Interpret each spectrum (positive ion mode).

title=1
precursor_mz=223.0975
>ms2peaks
111.9833 , 7.4
137.0072 , 9.1
141.9594 , 7.1
141.9725 , 8.8
142.9617 , 8.4
146.9726 , 12.6
149.0222 , 100.0 = C8H5O3+ (loss of C4H10O)
159.9442 , 2.2
159.9665 , 17.8
162.9384 , 5.2
167.2028 , 4.7
171.1305 , 10.7
177.9824 , 9.2
182.9808 , 9.9
189.0482 , 7.5
200.9920 , 10.3
223.1004 , 8.3
$$$$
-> Ion formula probably C12H15O4+. tR 4.2 min.
Structure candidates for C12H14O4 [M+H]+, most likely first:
Diethyl phthalate, CCOC(=O)c1ccccc1C(=O)OCC: 43%
Monobutyl phthalate, CCCCOC(=O)c1ccccc1C(=O)O: 4%
none of these: 53%

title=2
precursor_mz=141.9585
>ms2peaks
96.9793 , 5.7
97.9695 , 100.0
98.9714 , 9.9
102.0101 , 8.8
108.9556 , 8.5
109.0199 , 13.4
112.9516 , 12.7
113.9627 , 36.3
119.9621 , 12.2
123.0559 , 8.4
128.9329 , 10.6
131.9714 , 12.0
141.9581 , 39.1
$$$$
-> Likely inorganic or metal-containing ion. tR 4.2 min.

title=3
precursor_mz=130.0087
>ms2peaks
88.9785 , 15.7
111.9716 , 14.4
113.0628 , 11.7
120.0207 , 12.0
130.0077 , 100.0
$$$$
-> Reads as calcium adduct ion (CaC7H6+). tR 4.2 min.

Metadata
Species: Homo sapiens
Acquired on: maXis
Run details: method: C18 reverse phase, ESI positive, maXis; clinical group: severe dental caries; dentition stage: Mixed; extract: methanol-water (4:1); material: saliva
Study: Children Saliva
Keywords: Saliva Childhood Caries Health
